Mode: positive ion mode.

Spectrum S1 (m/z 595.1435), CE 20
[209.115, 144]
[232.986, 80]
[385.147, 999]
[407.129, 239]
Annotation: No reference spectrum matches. Ranked ion formulas (unconfirmed): C28H28NaO13+, score 0.47.

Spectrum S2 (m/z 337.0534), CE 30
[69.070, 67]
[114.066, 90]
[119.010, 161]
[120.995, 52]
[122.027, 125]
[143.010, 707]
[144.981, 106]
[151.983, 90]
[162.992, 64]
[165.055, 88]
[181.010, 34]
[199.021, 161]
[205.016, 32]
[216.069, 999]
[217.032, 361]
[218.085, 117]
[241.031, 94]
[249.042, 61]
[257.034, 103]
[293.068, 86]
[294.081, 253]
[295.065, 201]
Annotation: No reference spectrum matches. No confident formula. By mass alone: 114.066 C4H8N3O+, 69.070 C5H9+.

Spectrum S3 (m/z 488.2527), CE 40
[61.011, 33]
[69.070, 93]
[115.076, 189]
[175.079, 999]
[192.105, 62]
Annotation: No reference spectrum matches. Ranked ion formulas (unconfirmed): C20H42NO10S+, score 0.19. By mass alone: 115.076 C6H11O2+, 69.070 C5H9+.

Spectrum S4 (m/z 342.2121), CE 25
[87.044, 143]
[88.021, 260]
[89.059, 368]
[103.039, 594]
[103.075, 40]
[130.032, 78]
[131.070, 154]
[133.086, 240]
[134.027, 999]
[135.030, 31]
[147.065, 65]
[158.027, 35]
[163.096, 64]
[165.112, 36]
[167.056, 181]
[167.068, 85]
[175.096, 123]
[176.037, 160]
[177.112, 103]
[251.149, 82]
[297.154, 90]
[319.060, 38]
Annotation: Ion formula probably C14H32NO8+. A better scan would help confirm this.

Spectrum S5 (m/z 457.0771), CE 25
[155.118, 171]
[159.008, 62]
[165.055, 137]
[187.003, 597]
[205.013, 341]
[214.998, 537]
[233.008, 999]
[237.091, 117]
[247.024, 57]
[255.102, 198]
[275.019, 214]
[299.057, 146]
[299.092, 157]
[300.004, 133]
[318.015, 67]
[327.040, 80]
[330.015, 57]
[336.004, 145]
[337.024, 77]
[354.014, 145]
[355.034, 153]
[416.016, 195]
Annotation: Reads as metal adduct ion.

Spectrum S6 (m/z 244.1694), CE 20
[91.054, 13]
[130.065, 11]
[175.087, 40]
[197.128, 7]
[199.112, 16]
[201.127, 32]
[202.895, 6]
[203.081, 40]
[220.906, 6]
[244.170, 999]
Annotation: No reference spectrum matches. No confident formula. Mass differences fit C2H7N to 199.112. By mass alone: 130.065 C9H8N+, 91.054 C7H7+.

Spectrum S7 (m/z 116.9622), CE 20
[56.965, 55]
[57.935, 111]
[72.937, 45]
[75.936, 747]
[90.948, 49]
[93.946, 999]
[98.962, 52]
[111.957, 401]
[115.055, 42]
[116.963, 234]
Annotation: Reads as inorganic or metal-containing ion.

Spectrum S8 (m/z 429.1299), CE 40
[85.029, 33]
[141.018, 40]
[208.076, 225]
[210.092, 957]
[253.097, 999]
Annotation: C21H21N2O8+; most likely C21H20N2O8 as [M+H]+. No structure assigned. Class: Benzazepines.
Chance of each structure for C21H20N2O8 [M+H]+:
  NC(=O)N1c2ccccc2C=Cc2cc(OC3OC(C(=O)O)C(O)C(O)C3O)ccc21 (in silico) 0.09
  NC(=O)N1c2ccccc2C=C(OC2OC(C(=O)O)C(O)C(O)C2O)c2ccccc21 0.04
  O=C1Cc2ccccc2N(C(=O)NC2OC(C(=O)O)C(O)C(O)C2O)c2ccccc21 0.04
  not listed 0.83

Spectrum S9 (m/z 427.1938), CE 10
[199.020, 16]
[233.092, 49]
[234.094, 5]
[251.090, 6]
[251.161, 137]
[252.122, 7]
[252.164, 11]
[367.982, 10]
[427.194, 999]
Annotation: Ion formula probably C19H32NaO9+. A better scan would help confirm this.

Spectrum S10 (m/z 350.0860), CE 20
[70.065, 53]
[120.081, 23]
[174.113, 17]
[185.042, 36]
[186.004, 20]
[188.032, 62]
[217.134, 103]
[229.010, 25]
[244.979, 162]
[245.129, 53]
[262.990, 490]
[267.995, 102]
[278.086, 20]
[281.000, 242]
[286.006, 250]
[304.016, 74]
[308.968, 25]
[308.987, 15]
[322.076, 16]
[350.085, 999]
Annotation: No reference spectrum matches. No confident formula. Mass differences fit C6H10O5 to 188.032. By mass alone: 70.065 C4H8N+.

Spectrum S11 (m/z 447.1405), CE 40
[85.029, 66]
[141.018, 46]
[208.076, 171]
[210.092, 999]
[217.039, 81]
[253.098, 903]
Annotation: C21H23N2O9+; most likely C21H22N2O9 as [M+H]+. No structure assigned.
Chance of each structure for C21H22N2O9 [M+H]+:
  NC(=O)N1c2ccccc2C(O)C(OC2OC(C(=O)O)C(O)C(O)C2O)c2ccccc21 0.50
  not listed 0.50

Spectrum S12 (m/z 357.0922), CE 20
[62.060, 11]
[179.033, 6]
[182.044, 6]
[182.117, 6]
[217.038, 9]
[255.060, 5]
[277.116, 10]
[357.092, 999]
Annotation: Ion formula probably C12H23KNaO8+. Another ion of the same compound would help confirm this.

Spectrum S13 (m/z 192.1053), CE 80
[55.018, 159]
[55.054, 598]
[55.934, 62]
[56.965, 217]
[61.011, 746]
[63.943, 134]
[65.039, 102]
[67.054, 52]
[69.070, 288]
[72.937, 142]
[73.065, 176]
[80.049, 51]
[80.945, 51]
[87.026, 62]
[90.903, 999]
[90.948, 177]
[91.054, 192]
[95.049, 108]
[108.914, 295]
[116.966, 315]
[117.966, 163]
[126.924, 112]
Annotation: Ion formula probably C8H18NO2S+. This spectrum alone may not be enough to confirm it. Much of the strong signal is not assigned to this ion.

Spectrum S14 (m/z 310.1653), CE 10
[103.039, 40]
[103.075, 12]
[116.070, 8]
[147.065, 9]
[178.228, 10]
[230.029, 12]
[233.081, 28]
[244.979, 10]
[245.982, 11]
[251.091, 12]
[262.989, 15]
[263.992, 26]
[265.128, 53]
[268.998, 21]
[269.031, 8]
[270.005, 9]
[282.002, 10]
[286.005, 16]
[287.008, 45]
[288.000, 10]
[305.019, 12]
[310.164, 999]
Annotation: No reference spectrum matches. No confident formula. Mass differences fit C3H9N to 251.091. By mass alone: 103.075 C5H11O2+, 103.039 C4H7O3+.

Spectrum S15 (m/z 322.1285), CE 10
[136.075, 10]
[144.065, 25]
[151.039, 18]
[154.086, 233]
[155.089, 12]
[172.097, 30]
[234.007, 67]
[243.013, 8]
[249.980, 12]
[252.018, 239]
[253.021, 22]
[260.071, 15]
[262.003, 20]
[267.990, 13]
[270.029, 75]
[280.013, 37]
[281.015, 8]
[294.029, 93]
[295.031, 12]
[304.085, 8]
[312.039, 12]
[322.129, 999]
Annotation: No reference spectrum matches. No confident formula. By mass alone: 172.097 C8H14NO3+, 154.086 C8H12NO2+, 144.065 C6H10NO3+.

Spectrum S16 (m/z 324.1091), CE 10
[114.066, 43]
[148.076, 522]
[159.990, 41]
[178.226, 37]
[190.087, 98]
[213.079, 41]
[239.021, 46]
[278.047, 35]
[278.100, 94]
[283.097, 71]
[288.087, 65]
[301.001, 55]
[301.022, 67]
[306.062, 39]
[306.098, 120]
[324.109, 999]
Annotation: C15H18NO7+; most likely C15H17NO7 as [M+H]+. No structure assigned.

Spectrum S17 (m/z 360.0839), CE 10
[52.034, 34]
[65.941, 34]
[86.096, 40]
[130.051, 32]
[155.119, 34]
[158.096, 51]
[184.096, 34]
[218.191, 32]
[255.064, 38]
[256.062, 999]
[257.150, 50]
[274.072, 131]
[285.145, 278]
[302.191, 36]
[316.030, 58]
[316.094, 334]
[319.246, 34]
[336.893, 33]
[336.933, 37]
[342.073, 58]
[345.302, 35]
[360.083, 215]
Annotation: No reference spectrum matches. Ranked ion formulas (unconfirmed): C11H19N3NaO7S+, score 0.13; C16H14N3O7+, score 0.10. Mass differences fit CO2 to 316.094. By mass alone: 158.096 C11H12N+.

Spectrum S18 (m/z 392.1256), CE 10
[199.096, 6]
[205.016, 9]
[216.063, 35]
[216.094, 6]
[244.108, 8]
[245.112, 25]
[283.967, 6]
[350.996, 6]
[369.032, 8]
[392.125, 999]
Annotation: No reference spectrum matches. Ranked ion formulas (unconfirmed): C16H21F3N3O3S+, score 0.90. The first would be C16H20F3N3O3S as [M+H]+.

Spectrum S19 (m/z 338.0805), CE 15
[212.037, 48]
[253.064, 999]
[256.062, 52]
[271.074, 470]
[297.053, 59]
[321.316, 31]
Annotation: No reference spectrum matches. No confident formula.

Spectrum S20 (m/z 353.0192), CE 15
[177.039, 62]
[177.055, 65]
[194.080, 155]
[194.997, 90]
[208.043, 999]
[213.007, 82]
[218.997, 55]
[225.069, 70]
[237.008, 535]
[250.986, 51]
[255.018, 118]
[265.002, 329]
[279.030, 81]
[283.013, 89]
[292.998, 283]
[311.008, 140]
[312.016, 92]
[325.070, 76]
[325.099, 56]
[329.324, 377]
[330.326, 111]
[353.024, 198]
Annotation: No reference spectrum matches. No confident formula. Mass differences fit C2H2O to 311.008, C2H4O2 to 292.998.

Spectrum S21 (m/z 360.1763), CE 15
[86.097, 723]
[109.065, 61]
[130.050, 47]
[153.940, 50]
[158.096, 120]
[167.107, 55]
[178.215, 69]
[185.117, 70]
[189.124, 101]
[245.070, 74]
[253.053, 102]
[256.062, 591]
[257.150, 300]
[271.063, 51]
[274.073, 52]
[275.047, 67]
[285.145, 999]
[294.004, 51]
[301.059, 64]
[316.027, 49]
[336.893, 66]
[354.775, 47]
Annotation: C15H26N3O7+; most likely C15H25N3O7 as [M+H]+. No structure assigned. A better scan would help confirm this.

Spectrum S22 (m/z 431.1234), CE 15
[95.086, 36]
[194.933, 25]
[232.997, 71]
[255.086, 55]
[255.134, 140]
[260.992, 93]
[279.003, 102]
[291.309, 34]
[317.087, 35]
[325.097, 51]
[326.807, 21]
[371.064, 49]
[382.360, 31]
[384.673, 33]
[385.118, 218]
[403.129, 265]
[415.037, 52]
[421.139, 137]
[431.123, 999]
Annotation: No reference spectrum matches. No confident formula. Mass differences fit CO to 403.129, CH2O2 to 385.118. By mass alone: 95.086 C7H11+.

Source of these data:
Source given for the study: Homo sapiens
Title: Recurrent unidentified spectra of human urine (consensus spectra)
